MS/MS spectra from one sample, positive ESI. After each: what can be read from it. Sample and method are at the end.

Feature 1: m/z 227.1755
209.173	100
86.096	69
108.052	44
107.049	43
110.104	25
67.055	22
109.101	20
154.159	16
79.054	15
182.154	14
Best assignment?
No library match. No confident formula. Losses from the precursor: CH3NO to 182.154. Small ions: 154.159 C10H20N+, 109.101 C8H13+, 86.096 C5H12N+, 79.054 C6H7+, 67.055 C5H7+. Possible markers: 86.096 (leucine or isoleucine immonium). It comes off at 3.5 min.

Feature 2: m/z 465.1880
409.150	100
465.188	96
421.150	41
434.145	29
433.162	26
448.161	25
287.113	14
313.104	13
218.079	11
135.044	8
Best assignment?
Tentative composition C23H25N6O5+. (p = 0.53). It comes off at 3.4 min.
Peak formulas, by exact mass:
m/z 135.044 C8H7O2+
m/z 218.079 C10H10N4O2+•
m/z 287.113 C14H15N4O3+
m/z 313.104 C14H13N6O3+
m/z 409.150 C21H21N4O5+ loss of C2H4N2
m/z 421.150 C22H21N4O5+ loss of CH4N2
m/z 433.162 C22H21N6O4+ loss of CH4O
m/z 434.145 C22H20N5O5+ loss of CH5N
m/z 448.161 C23H22N5O5+ loss of NH3
m/z 465.188 precursor

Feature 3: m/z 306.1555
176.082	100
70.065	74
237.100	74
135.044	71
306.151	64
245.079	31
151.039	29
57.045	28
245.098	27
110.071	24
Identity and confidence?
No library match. No confident formula. Small ions: 110.071 C5H8N3+, 70.065 C4H8N+, 57.045 C2H5N2+. Possible markers: 110.071 (histidine immonium), 70.065 (proline immonium). It comes off at 3.5 min.

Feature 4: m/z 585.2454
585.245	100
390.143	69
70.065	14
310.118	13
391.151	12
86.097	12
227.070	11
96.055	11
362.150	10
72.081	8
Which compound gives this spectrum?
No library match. Formula candidates: C31H33N6O6+ (score 0.28, explains 96%). Small ions: 96.055 C4H6N3+, 86.097 C5H12N+, 72.081 C4H10N+, 70.065 C4H8N+. Possible markers: 86.097 (leucine or isoleucine immonium), 70.065 (proline immonium). It comes off at 3.5 min.

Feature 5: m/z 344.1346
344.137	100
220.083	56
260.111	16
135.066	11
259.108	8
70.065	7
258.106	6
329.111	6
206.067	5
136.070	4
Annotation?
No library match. No confident formula. Small ions: 135.066 C6H7N4+, 70.065 C4H8N+. It comes off at 3.4 min.

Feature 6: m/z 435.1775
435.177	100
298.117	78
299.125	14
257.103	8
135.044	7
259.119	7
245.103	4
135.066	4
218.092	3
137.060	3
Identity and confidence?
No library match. No confident formula. It comes off at 3.5 min.

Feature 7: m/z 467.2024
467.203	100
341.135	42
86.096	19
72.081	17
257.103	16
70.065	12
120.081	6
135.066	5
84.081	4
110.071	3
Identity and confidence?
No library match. No confident formula. Small ions: 135.066 C6H7N4+, 120.081 C8H10N+, 110.071 C5H8N3+, 86.096 C5H12N+, 84.081 C5H10N+, 72.081 C4H10N+, 70.065 C4H8N+. Possible markers: 86.096 (leucine or isoleucine immonium), 70.065 (proline immonium). It comes off at 3.4 min.

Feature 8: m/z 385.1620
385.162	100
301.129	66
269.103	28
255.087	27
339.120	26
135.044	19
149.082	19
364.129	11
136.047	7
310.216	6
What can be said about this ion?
Tentative composition C18H21N6O4+. (p = 0.64). It comes off at 3.4 min.
Peak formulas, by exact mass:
m/z 135.044 C8H7O2+
m/z 149.082 C7H9N4+
m/z 255.087 C13H11N4O2+
m/z 269.103 C14H13N4O2+
m/z 301.129 C15H17N4O3+ loss of C3H4N2O
m/z 339.120 C16H15N6O3+ loss of C2H6O
m/z 385.162 precursor

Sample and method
Source given for the study: environmental samples
MS platform: Q Exactive
Method: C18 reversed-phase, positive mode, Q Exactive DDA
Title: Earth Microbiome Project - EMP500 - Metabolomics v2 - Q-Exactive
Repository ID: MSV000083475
